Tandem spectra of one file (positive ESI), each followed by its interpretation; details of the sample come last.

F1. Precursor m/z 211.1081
87.0421 ; intensité 0.10
88.0481 ; intensité 0.06
94.0292 ; intensité 0.05 (C5H4NO+)
94.0654 ; intensité 0.10 (C6H8N+)
94.0871 ; intensité 0.06
98.0667 ; intensité 0.07
103.0533 ; intensité 0.06 (C8H7+)
105.0711 ; intensité 0.06
106.0670 ; intensité 0.11
107.0659 ; intensité 0.06
108.0428 ; intensité 0.13
108.0805 ; intensité 0.06 (C7H10N+)
109.0761 ; intensité 0.06 (C6H9N2+)
110.0826 ; intensité 0.09
117.0548 ; intensité 0.16 (C5H9O3+ (loss of C5H6N2))
120.0814 ; intensité 0.16 (C8H10N+ (loss of C2H5NO3))
122.0960 ; intensité 0.10 (C8H12N+ (loss of C2H3NO3))
123.0881 ; intensité 0.09
131.0325 ; intensité 0.08
132.0793 ; intensité 0.24
133.0493 ; intensité 0.07
134.9766 ; intensité 0.07
148.0753 ; intensité 0.08 (C9H10NO+ (loss of CH5NO2))
150.0915 ; intensité 1.00 (C9H12NO+ (loss of CH3NO2))
151.0955 ; intensité 0.16
153.0983 ; intensité 0.07
159.1008 ; intensité 0.07
162.1221 ; intensité 0.07
164.1054 ; intensité 0.07
165.0890 ; intensité 0.06
166.0858 ; intensité 0.07 (C9H12NO2+ (loss of CH3NO))
169.0789 ; intensité 0.08
176.0703 ; intensité 0.25 (C10H10NO2+ (loss of H2O + NH3))
177.0756 ; intensité 0.09
182.0681 ; intensité 0.06
194.0818 ; intensité 0.09 (C10H12NO3+ (loss of NH3))
Interpretation: Likely formula C10H14N2O3 ([M+H]+, ion C10H15N2O3+). Confidence 0.84. RT 4.3 min.

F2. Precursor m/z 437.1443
107.0474 ; intensité 0.24
114.1027 ; intensité 0.11
121.0701 ; intensité 0.09
139.0386 ; intensité 1.00 (C7H7O3+)
142.0550 ; intensité 0.11
145.0664 ; intensité 0.12
147.0443 ; intensité 0.13 (C9H7O2+)
149.0599 ; intensité 0.20 (C9H9O2+)
150.0685 ; intensité 0.11 (C9H10O2+•)
163.0372 ; intensité 0.12
166.0514 ; intensité 0.14
173.0595 ; intensité 0.09 (C11H9O2+)
181.0927 ; intensité 0.09
186.0829 ; intensité 0.11
187.0396 ; intensité 0.17 (C11H7O3+)
189.0909 ; intensité 0.09 (C12H13O2+)
191.0710 ; intensité 0.22 (C11H11O3+)
195.0798 ; intensité 0.10 (C14H11O+)
199.0933 ; intensité 0.11
201.0550 ; intensité 0.43 (C12H9O3+)
212.1111 ; intensité 0.10
215.1203 ; intensité 0.10
225.1261 ; intensité 0.11 (C16H17O+)
229.0504 ; intensité 0.22 (C13H9O4+)
233.0860 ; intensité 0.10
243.1249 ; intensité 0.10
246.0758 ; intensité 0.11
253.1208 ; intensité 0.12 (C17H17O2+)
275.0901 ; intensité 0.32 (C15H15O5+)
276.0950 ; intensité 0.14
285.1224 ; intensité 0.10
306.1255 ; intensité 0.10 (C20H18O3+•)
313.1136 ; intensité 0.14
319.1266 ; intensité 0.09
345.1580 ; intensité 0.10
435.1808 ; intensité 0.15
Interpretation: [M+H]+ of C21H24O10; probably OCC1OC(Oc2cc(O)c3c(c2)OC(c2ccc(O)cc2)C(O)C3)C(O)C(O)C1O or a near isomer. Likely class: Flavonoids. Confidence 0.82. RT 4.3 min.
Chance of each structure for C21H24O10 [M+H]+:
OCC1OC(Oc2cc(O)c3c(c2)OC(c2ccc(O)cc2)C(O)C3)C(O)C(O)C1O: 35%
epiafzelechin 3-o-beta-d-allopyranoside, OCC1OC(OC2Cc3c(O)cc(O)cc3OC2c2ccc(O)cc2)C(O)C(O)C1O: 15%
OCC1OC(Oc2cc(O)cc3c2CC(O)C(c2ccc(O)cc2)O3)C(O)C(O)C1O: 7%
OCC1OC(Oc2ccc(C3Oc4cc(O)cc(O)c4CC3O)cc2)C(O)C(O)C1O: 3%
none of these: 40%

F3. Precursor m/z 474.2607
100.0763 ; intensité 0.01
112.1117 ; intensité 0.01
123.0440 ; intensité 0.14 (C7H7O2+ (piece *Cc1ccc(O)c(O)c1))
124.0477 ; intensité 0.01
164.0702 ; intensité 0.01
165.0552 ; intensité 0.15 (C9H9O3+ (piece *C(=O)CCc1ccc(O)c(O)c1))
166.0583 ; intensité 0.02
221.1278 ; intensité 0.01
222.1135 ; intensité 1.00 (C12H16NO3+ (piece *CCCNC(=O)CCc1ccc(O)c(O)c1))
223.1162 ; intensité 0.14
224.1185 ; intensité 0.01
236.1288 ; intensité 0.10 (C13H18NO3+ (piece *CCCCNC(=O)CCc1ccc(O)c(O)c1))
237.1320 ; intensité 0.01
293.1860 ; intensité 0.03
294.1876 ; intensité 0.01
310.2129 ; intensité 0.02
456.2488 ; intensité 0.02
457.2336 ; intensité 0.03
474.2596 ; intensité 0.36 (C25H36N3O6+ (precursor))
Interpretation: [M+H]+ of C25H35N3O6, probably Di-dihydrocaffeoyl spermidine, O=C(CCc1ccc(O)c(O)c1)NCCCCNCCCNC(=O)CCc1ccc(O)c(O)c1. Likely class: Phenols. Confidence 0.81. RT 4.3 min.
Chance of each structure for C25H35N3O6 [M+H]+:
Di-dihydrocaffeoyl spermidine, O=C(CCc1ccc(O)c(O)c1)NCCCCNCCCNC(=O)CCc1ccc(O)c(O)c1: 81%
NCCCCN(CCCNC(=O)CCc1ccc(O)c(O)c1)C(=O)CCc1ccc(O)c(O)c1: 6%
NCCCNCCCCN(C(=O)CCc1ccc(O)c(O)c1)C(=O)CCc1ccc(O)c(O)c1: 3%
NCCCN(CCCCNC(=O)CCc1ccc(O)c(O)c1)C(=O)CCc1ccc(O)c(O)c1: 3%
none of these: 7%

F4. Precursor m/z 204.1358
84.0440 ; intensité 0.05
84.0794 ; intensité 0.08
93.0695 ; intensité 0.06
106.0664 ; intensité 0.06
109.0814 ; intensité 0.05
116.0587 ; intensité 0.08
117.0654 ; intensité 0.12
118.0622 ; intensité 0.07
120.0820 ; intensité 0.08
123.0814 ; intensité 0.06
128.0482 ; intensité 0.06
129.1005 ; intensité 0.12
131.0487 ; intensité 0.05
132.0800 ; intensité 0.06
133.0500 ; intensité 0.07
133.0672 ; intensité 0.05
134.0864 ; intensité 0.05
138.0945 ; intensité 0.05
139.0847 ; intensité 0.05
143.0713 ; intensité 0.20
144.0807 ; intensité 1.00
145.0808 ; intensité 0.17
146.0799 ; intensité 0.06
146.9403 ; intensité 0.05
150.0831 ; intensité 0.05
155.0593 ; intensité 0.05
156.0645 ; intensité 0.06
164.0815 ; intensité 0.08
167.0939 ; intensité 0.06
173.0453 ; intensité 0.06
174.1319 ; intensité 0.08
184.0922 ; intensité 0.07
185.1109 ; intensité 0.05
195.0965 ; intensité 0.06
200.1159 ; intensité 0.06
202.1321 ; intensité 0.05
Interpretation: Tentative composition C8H18N3O3+. A better scan would help confirm this. Some main peaks are unassigned, so the spectrum may be mixed. RT 4.4 min.

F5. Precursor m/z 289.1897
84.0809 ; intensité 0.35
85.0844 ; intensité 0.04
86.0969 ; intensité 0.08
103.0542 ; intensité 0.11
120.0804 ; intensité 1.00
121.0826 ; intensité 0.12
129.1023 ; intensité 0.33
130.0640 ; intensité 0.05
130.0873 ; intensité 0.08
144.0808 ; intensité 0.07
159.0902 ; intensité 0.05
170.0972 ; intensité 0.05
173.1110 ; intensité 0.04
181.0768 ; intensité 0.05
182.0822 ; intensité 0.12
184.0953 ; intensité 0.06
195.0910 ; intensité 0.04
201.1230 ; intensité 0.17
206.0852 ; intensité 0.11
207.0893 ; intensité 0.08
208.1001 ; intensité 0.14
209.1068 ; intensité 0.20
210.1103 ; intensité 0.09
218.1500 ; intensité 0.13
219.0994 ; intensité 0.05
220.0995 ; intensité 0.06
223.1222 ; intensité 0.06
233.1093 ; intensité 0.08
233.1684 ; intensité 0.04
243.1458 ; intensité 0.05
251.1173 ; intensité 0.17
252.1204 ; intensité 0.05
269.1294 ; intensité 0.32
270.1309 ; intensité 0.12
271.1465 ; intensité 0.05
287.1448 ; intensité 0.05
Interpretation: Low-mass fragments fit 144.0808 C10H10N+, 130.0873 C6H12NO2+, 120.0804 C8H10N+, 103.0542 C8H7+, 86.0969 C5H12N+, 84.0809 C5H10N+. Formula candidates: C17H25N2O2+ (score 0.17, explains 51%). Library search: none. RT 4.4 min.

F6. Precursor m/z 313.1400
108.0433 ; intensité 0.09 (C6H6NO+)
120.0414 ; intensité 0.05
122.0602 ; intensité 0.08 (C7H8NO+)
132.0443 ; intensité 0.13 (C8H6NO+)
133.0538 ; intensité 0.05
135.0539 ; intensité 0.05
136.0393 ; intensité 0.15 (C7H6NO2+)
136.1109 ; intensité 0.06 (C9H14N+)
150.0547 ; intensité 0.10 (C8H8NO2+)
151.0440 ; intensité 0.06
152.1050 ; intensité 0.07
160.0404 ; intensité 0.12 (C9H6NO2+)
164.1071 ; intensité 0.44 (C10H14NO+)
180.1029 ; intensité 0.19 (C10H14NO2+)
189.1031 ; intensité 0.07 (C11H13N2O+)
190.0860 ; intensité 0.05 (C11H12NO2+)
208.0975 ; intensité 0.94 (C11H14NO3+)
209.0981 ; intensité 0.07
210.1124 ; intensité 0.24 (C11H16NO3+)
218.0804 ; intensité 0.13 (C12H12NO3+ (loss of C2H9NO3))
220.0976 ; intensité 0.09 (C12H14NO3+ (loss of C2H7NO3))
222.0774 ; intensité 0.06 (C11H12NO4+ (loss of C3H9NO2))
222.1106 ; intensité 0.06 (C12H16NO3+ (loss of C2H5NO3))
223.1077 ; intensité 0.18 (C11H15N2O3+ (loss of C3H6O3))
224.0906 ; intensité 0.08 (C11H14NO4+ (loss of C3H7NO2))
232.0987 ; intensité 0.12
234.0753 ; intensité 0.05 (C12H12NO4+ (loss of C2H9NO2))
234.1128 ; intensité 0.08 (C13H16NO3+ (loss of CH5NO3))
235.1072 ; intensité 0.22 (C12H15N2O3+ (loss of C2H6O3))
236.0927 ; intensité 1.00 (C12H14NO4+ (loss of C2H7NO2))
237.0948 ; intensité 0.13
250.1086 ; intensité 0.35 (C13H16NO4+ (loss of CH5NO2))
260.0907 ; intensité 0.28 (C14H14NO4+ (loss of 2 H2O + NH3))
278.1035 ; intensité 0.31 (C14H16NO5+ (loss of H2O + NH3))
279.1057 ; intensité 0.06
295.2040 ; intensité 0.07
Interpretation: Likely formula C14H20N2O6 ([M+H]+, ion C14H21N2O6+). Confidence 0.75. RT 4.4 min.

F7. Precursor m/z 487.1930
111.0423 ; intensité 0.23
114.1051 ; intensité 0.21
136.0738 ; intensité 0.18
137.0735 ; intensité 0.17
145.0723 ; intensité 0.21
147.0430 ; intensité 0.22 (C9H7O2+)
152.1044 ; intensité 0.20
164.0972 ; intensité 0.20
166.0770 ; intensité 0.16 (C13H10+•)
168.0524 ; intensité 0.17 (C7H8N2O3+•)
188.0739 ; intensité 0.17
191.0812 ; intensité 1.00 (C10H11N2O2+)
203.0813 ; intensité 0.18 (C11H11N2O2+)
205.1301 ; intensité 0.27
215.0820 ; intensité 0.21 (C12H11N2O2+)
217.1322 ; intensité 0.17 (C13H17N2O+)
220.1046 ; intensité 0.19
238.1104 ; intensité 0.19 (C15H14N2O+•)
247.0768 ; intensité 0.16
258.1146 ; intensité 0.21 (C18H14N2+•)
265.1094 ; intensité 0.24 (C17H15NO2+•)
295.1259 ; intensité 0.16
307.1319 ; intensité 0.35 (C20H19O3+)
308.1392 ; intensité 0.34 (C20H20O3+•)
312.1680 ; intensité 0.16 (C15H24N2O5+•)
325.1388 ; intensité 0.38 (C15H21N2O6+)
326.1472 ; intensité 0.16 (C15H22N2O6+•)
356.1447 ; intensité 0.16
364.1655 ; intensité 0.18
431.1368 ; intensité 0.17
444.2194 ; intensité 0.23
451.2017 ; intensité 0.20
469.2294 ; intensité 0.23
471.1840 ; intensité 0.20
472.2017 ; intensité 0.19
485.2123 ; intensité 0.22
Interpretation: Likely formula C21H30N2O11 ([M+H]+, ion C21H31N2O11+). A better scan would help confirm this. Confidence 0.77. RT 4.4 min.

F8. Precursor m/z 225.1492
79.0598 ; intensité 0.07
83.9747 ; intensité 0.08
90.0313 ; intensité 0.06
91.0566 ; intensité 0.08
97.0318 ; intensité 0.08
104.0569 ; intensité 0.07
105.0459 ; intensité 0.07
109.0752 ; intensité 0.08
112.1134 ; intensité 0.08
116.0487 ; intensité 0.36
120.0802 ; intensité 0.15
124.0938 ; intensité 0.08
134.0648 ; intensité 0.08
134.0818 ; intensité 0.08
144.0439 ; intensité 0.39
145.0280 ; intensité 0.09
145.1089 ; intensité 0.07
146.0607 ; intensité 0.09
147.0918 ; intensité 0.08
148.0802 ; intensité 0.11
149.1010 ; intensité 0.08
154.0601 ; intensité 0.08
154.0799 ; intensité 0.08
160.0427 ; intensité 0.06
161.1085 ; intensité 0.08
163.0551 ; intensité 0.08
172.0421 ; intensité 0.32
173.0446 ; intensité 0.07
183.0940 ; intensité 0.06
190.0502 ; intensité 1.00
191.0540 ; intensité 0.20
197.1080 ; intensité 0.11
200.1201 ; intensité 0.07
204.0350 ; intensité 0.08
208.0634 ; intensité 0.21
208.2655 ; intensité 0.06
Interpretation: No confident formula. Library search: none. RT 4.4 min.

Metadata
Organism or sample type: Solanum tuberosum
Mass spectrometer: maXis Impact
Run details: material: potato tuber; method: C18 reversed-phase, positive polarity, maXis Impact; treatment: Fries; strain: Mountain Rose; flesh color: Red
Title: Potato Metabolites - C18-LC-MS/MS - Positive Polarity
